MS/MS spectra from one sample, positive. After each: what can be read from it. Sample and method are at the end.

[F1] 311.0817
(156.077, 100);(156.012, 36) [C6H6NO2S+ (*S(=O)(=O)c1ccc(N)cc1)];(108.045, 35) [C6H6NO+];(311.082, 14) [precursor];(245.104, 12) [C12H13N4O2+];(154.061, 10) [C6H8N3O2+ (*Nc1cc(OC)nc(OC)n1)];(155.069, 8) [C8H11O3+];(92.050, 8) [C6H6N+ (*c1ccc(N)cc1)];(218.023, 7) [C6H8N3O4S+ (*S(=O)(=O)Nc1cc(OC)nc(OC)n1)];(157.080, 6)
-> [M+H]+ of C12H14N4O4S, probably Sulfadimethoxine, COc1cc(NS(=O)(=O)c2ccc(N)cc2)nc(OC)n1. Likely class: Benzene and substituted derivatives. Confidence 0.79. Eluted at 3.9 min.
Structure candidates for C12H14N4O4S [M+H]+, most likely first: 79% Sulfadimethoxine, COc1cc(NS(=O)(=O)c2ccc(N)cc2)nc(OC)n1; 9% sulphamoprine, COc1cc(OC)nc(NS(=O)(=O)c2ccc(N)cc2)n1; 5% Sulfadoxine, COc1ncnc(NS(=O)(=O)c2ccc(N)cc2)c1OC; 7% none of these

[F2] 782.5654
(184.074, 100);(146.982, 43);(780.554, 17);(782.566, 17) [precursor];(721.475, 14);(723.495, 12) [C41H72O8P+];(597.485, 10);(185.074, 8);(575.506, 7);(599.494, 7)
-> Best ion formula, uncertain: C44H81NO8P+. Likely class: Glycerophospholipids. Confidence 0.70. Eluted at 8.2 min.

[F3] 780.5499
(184.073, 100);(146.985, 36) [C4H4O4P+];(780.551, 31) [precursor];(597.491, 17);(599.500, 16);(723.500, 11);(721.485, 9);(600.505, 8);(724.494, 7);(399.213, 7)
-> Best ion formula, uncertain: C42H80NNaO8P+. Confidence 0.62. Eluted at 8.3 min.

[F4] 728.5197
(184.074, 100);(146.982, 20) [C4H4O4P+];(728.520, 18) [precursor];(669.447, 15) [C37H66O8P+];(545.457, 11);(523.473, 11);(670.450, 5);(524.476, 5);(546.460, 4);(585.522, 2)
-> Ion C40H75NO8P+, likely [M+H]+ of C40H74NO8P; structure open. Likely class: Glycerophospholipids. Confidence 0.88. Eluted at 9.4 min.

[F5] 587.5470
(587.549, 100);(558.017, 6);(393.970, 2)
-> The ion is C36H72N2NaO2+. This ion alone may not settle the call. Eluted at 9.6 min.

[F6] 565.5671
(282.280, 100) [C18H36NO+];(310.312, 95) [C20H40NO+];(311.314, 28);(327.338, 24) [C20H43N2O+];(299.307, 24);(281.294, 19) [C18H37N2+];(283.284, 18);(309.328, 14);(300.308, 6);(565.568, 5) [precursor]
-> Likely N-[2-(hexadecanoylamino)ethyl]octadecanamide, CCCCCCCCCCCCCCCCCC(=O)NCCNC(=O)CCCCCCCCCCCCCCC or a close isomer (C36H72N2O2, [M+H]+). Likely class: Fatty Acyls. Confidence 0.73. Eluted at 9.6 min.
Structure candidates for C36H72N2O2 [M+H]+, most likely first: 73% N-[2-(hexadecanoylamino)ethyl]octadecanamide, CCCCCCCCCCCCCCCCCC(=O)NCCNC(=O)CCCCCCCCCCCCCCC; 27% none of these

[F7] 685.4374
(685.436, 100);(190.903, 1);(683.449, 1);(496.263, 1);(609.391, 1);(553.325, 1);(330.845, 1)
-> Best ion formula, uncertain: C42H63NaO4P+. This ion alone may not settle the call. Eluted at 11.4 min.

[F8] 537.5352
(282.279, 100) [C18H36NO+];(283.281, 19);(299.306, 17) [C18H39N2O+];(281.296, 14);(300.311, 5);(537.531, 5) [precursor];(381.801, 4);(284.289, 3);(408.787, 3);(426.804, 3)
-> [M+H]+ of C34H68N2O2; a weak lead is N-[2-(hexadecanoylamino)ethyl]hexadecanamide, CCCCCCCCCCCCCCCC(=O)NCCNC(=O)CCCCCCCCCCCCCCC or something close to it. Likely class: Fatty Acyls. This scan alone may not settle the call. Confidence 0.67. Eluted at 11.4 min.
Structure candidates for C34H68N2O2 [M+H]+, most likely first: 67% N-[2-(hexadecanoylamino)ethyl]hexadecanamide, CCCCCCCCCCCCCCCC(=O)NCCNC(=O)CCCCCCCCCCCCCCC; 33% none of these

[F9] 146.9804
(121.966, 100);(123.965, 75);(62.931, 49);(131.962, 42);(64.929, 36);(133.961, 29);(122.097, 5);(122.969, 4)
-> Likely inorganic or metal-containing ion. Confidence 0.80. Eluted at 12.1 min.

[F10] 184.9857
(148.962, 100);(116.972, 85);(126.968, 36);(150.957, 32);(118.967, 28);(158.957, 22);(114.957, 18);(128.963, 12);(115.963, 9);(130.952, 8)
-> Likely inorganic or metal-containing ion. Confidence 0.80. Eluted at 12.2 min.

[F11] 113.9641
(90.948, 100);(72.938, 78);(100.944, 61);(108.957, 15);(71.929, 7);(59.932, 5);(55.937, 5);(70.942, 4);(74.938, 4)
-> Likely inorganic or metal-containing ion. Confidence 0.80. Eluted at 12.3 min.

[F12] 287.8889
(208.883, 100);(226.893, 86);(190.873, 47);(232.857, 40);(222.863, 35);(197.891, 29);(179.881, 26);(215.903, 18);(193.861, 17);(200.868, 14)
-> Likely inorganic or metal-containing ion. Confidence 0.80. Eluted at 12.3 min.

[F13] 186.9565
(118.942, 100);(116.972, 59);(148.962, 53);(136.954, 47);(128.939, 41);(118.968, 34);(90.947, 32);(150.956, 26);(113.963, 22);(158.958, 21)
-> Likely inorganic or metal-containing ion. Confidence 0.80. Eluted at 12.4 min.

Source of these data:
Source given for the study: Mus
Mass spectrometer: maXis
Study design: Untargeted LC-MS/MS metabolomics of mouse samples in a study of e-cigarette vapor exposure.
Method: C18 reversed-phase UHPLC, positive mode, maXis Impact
Study: SEED - - E-cig
Repository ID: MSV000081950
